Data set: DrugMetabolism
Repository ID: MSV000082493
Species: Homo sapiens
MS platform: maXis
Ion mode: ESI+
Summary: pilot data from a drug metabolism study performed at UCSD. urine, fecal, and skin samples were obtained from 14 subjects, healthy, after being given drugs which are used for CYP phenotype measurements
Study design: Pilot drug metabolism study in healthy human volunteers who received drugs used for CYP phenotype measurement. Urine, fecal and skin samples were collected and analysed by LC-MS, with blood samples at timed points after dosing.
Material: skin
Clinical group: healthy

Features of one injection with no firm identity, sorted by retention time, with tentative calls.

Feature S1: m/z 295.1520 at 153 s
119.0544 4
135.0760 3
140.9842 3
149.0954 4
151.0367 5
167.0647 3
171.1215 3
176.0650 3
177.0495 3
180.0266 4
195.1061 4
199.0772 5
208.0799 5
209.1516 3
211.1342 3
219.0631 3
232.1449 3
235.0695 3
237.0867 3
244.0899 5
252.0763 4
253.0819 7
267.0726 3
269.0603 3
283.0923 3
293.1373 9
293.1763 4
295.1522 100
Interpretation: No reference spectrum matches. No confident formula. Mass differences fit C3H2O3 to 209.1516, C6H10O4 to 149.0954.

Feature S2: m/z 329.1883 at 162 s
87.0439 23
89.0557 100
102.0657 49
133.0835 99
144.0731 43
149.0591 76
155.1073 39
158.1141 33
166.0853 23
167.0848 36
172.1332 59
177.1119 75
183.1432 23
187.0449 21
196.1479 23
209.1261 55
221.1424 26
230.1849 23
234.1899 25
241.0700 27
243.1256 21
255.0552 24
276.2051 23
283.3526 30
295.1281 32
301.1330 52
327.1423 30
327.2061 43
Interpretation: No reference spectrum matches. No confident formula. Fragments with one fitting formula: 155.1073 C9H15O2+, 87.0439 C4H7O2+.

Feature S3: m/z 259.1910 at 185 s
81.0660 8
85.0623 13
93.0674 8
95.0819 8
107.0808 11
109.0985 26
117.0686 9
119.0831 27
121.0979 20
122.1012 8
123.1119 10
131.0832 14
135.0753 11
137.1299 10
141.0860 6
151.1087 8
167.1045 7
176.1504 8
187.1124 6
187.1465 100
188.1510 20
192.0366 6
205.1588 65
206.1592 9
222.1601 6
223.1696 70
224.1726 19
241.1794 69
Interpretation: Tentative composition C14H27O4+. Estimated probability 0.82.
Fragment ions: m/z 241.1794 C14H25O3+ loss of H2O; m/z 223.1696 C14H23O2+ loss of 2 H2O; m/z 205.1588 C14H21O+ loss of 3 H2O; m/z 187.1465 C14H19+ loss of H8O4; m/z 117.0686 C9H9+

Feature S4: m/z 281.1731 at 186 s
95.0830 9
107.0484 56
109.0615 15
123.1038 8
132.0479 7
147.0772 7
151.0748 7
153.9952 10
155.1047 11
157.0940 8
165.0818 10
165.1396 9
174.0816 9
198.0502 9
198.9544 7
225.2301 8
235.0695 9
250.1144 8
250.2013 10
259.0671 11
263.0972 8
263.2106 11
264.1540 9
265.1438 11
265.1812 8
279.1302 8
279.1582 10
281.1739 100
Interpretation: Tentative composition C16H25O4+. A better scan would help confirm this.

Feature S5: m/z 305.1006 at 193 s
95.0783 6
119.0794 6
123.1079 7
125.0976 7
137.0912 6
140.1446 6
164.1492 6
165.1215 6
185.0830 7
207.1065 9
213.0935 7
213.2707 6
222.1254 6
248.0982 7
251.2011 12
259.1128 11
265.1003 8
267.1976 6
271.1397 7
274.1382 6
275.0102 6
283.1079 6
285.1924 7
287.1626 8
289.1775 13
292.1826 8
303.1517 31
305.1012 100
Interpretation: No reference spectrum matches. No confident formula. Fragments with one fitting formula: 165.1215 C6H17N2O3+, 119.0794 C4H11N2O2+.

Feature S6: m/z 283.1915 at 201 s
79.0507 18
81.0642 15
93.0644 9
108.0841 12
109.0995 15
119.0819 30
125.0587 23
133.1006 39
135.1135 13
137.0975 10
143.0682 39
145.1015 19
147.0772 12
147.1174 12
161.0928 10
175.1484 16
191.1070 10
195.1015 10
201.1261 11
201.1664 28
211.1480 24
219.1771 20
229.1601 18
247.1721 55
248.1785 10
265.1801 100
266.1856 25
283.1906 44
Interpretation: Tentative composition C16H27O4+. Estimated probability 0.60.
Fragment ions: m/z 283.1906 precursor; m/z 265.1801 C16H25O3+ loss of H2O; m/z 229.1601 C16H21O+ loss of 3 H2O; m/z 211.1480 C16H19+ loss of H8O4; m/z 201.1261 C14H17O+ loss of C2H10O3; m/z 195.1015 C11H15O3+ loss of C5H12O; m/z 175.1484 C13H19+; m/z 147.1174 C11H15+; m/z 145.1015 C11H13+; m/z 143.0682 C7H11O3+; m/z 133.1006 C10H13+; m/z 125.0587 C7H9O2+; m/z 109.0995 C8H13+

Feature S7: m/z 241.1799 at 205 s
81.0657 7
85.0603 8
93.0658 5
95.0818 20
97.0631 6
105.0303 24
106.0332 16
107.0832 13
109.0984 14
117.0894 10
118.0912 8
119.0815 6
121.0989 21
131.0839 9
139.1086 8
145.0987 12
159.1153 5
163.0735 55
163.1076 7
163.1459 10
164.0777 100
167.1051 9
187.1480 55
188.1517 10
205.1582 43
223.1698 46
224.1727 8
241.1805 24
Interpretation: Tentative composition C14H25O3+. Some main peaks are unassigned, so the spectrum may be mixed.

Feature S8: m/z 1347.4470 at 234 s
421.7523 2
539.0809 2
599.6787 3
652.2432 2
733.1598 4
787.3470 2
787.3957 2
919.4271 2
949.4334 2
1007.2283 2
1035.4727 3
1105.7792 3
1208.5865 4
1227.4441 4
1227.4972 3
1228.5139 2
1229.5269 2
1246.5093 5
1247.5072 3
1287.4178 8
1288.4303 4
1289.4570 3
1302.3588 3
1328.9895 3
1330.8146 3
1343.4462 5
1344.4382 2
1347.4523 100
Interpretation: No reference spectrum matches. No confident formula. Mass differences fit C2H4O2 to 1287.4178.
